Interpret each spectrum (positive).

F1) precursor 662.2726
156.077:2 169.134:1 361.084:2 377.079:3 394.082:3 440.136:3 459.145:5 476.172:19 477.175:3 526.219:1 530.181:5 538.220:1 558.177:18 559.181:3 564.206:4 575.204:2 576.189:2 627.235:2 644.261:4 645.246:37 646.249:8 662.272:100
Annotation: Losses from the precursor: NH3 to 645.246, H2O to 644.261. Candidate ion formulas, none certain: C35H40N3O10+ (88% of fragment height). tR 151 s.

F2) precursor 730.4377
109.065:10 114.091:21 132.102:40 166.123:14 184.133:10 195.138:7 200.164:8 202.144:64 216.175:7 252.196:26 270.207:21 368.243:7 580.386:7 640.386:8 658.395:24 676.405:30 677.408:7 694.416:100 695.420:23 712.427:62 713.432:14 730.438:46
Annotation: Losses from the precursor: H2O to 712.427, 2 H2O to 694.416, 3 H2O to 676.405. Candidate ion formulas, none certain: C37H64NO13+ (95% of fragment height). Under C37H64NO13+: peaks explained: 712.427 C37H62NO12+, 694.416 C37H60NO11+, 676.405 C37H58NO10+, 658.395 C37H56NO9+, 640.386 C37H54NO8+, 580.386 C32H54NO8+, 368.243 C20H34NO5+, 270.207 C15H28NO3+, 252.196 C15H26NO2+, 216.175 C15H22N+, 202.144 C10H20NO3+, 200.164 C11H22NO2+, 195.138 C12H19O2+, 184.133 C10H18NO2+, 166.123 C10H16NO+, 132.102 C6H14NO2+, 114.091 C6H12NO+, 109.065 C7H9O+. tR 144 s.

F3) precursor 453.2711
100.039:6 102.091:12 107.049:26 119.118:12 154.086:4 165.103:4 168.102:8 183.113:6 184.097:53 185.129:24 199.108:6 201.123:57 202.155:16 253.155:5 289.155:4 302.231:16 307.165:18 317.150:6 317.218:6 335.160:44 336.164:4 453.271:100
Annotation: By mass alone: 165.103 C9H13N2O+, 154.086 C8H12NO2+, 119.118 C5H15N2O+, 107.049 C7H7O+, 102.091 C5H12NO+, 100.039 C4H6NO2+. Candidate ion formulas, none certain: C22H37N4O6+ (94% of fragment height). tR 147 s.

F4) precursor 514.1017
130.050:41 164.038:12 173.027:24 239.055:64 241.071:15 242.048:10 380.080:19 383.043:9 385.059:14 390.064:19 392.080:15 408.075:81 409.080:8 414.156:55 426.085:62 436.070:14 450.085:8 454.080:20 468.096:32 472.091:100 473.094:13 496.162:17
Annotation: Losses from the precursor: C2H2O to 472.091, CH2O2 to 468.096, C2H4O2 to 454.080, C5H7NO3 to 385.059. Candidate ion formulas, none certain: C21H24NO12S+ (86% of fragment height). Top candidate: [M+H]+ of C21H23NO12S. Under C21H24NO12S+: assigned ions: 472.091 C19H22NO11S+, 468.096 C20H22NO10S+, 454.080 C19H20NO10S+, 450.085 C20H20NO9S+, 436.070 C19H18NO9S+, 426.085 C18H20NO9S+, 408.075 C18H18NO8S+, 392.080 C18H18NO7S+, 390.064 C18H16NO7S+, 385.059 C16H17O9S+, 383.043 C16H15O9S+, 380.080 C17H18NO7S+, 242.048 C10H12NO4S+, 241.071 C11H13O6+, 239.055 C11H11O6+, 173.027 C7H9O3S+, 164.038 C5H10NO3S+, 130.050 C5H8NO3+. tR 148 s.

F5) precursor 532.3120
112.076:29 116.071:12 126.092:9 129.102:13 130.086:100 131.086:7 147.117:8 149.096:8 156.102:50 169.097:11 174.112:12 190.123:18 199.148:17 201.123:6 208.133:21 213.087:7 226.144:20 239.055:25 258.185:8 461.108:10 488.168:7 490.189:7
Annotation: By mass alone: 169.097 C8H13N2O2+, 156.102 C8H14NO2+, 149.096 C10H13O+, 147.117 C11H15+, 131.086 C10H11+, 130.086 C6H12NO2+, 129.102 C6H13N2O+, 126.092 C7H12NO+, 116.071 C5H10NO2+, 112.076 C6H10NO+. tR 146 s.

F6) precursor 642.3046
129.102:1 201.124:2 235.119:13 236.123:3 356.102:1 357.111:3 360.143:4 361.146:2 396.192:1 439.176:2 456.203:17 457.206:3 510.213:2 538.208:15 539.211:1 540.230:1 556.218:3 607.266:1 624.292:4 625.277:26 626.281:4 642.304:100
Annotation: Losses from the precursor: NH3 to 625.277, H2O to 624.292. Candidate ion formulas, none certain: C31H41FN7O7+ (95% of fragment height); C34H43ClF2N5O3+ (100% of fragment height). Under C31H41FN7O7+: fragment formulas: 625.277 C31H38FN6O7+, 624.292 C31H39FN7O6+, 607.266 C31H36FN6O6+, 556.218 C27H31FN5O7+, 538.208 C27H29FN5O6+, 201.124 C9H17N2O3+, 129.102 C6H13N2O+. tR 146 s.

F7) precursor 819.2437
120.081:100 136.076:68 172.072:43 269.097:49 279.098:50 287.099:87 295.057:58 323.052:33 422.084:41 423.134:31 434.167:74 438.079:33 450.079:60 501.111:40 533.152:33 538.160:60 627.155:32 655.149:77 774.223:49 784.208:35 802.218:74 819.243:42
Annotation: Losses from the precursor: NH3 to 802.218, H2O + NH3 to 784.208, CH3NO to 774.223. By mass alone: 136.076 C8H10NO+, 120.081 C8H10N+. tR 149 s.

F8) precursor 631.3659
168.102:14[C9H14NO2+] 175.108:22[C7H15N2O3+] 185.129:39[C9H17N2O2+] 195.113:8[C10H15N2O2+] 201.123:57[C9H17N2O3+] 203.103:18[C8H15N2O4+] 211.108:11[C10H15N2O3+] 213.123:31[C10H17N2O3+] 243.134:9[C11H19N2O4+] 272.124:8[C11H18N3O5+] 290.135:10[C11H20N3O6+] 295.129:23 313.139:100 314.143:10 319.234:58[C14H31N4O4+] 343.150:15 385.245:16 412.172:17[C18H26N3O8+] 430.182:19[C18H28N3O9+] 447.246:12[C19H35N4O8+ loss of C9H16N2O2] 513.256:10[C23H37N4O9+ loss of C5H14N2O] 631.366:77[precursor]
Annotation: Tentative composition C28H51N6O10+. This ion alone may not settle the call. tR 148 s.

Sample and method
Species: Streptomyces sp.
Mass spectrometer: Q Exactive
Study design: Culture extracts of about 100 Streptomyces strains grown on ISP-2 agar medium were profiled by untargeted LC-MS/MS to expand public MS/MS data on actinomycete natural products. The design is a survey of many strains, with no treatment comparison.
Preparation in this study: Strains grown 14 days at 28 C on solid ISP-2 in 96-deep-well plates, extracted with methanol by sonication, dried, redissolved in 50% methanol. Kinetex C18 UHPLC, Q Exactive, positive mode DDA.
Medium: ISP-2 agar
Material: culture extract
Method: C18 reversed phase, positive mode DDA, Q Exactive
Extract: methanol
Time: 14 days
Data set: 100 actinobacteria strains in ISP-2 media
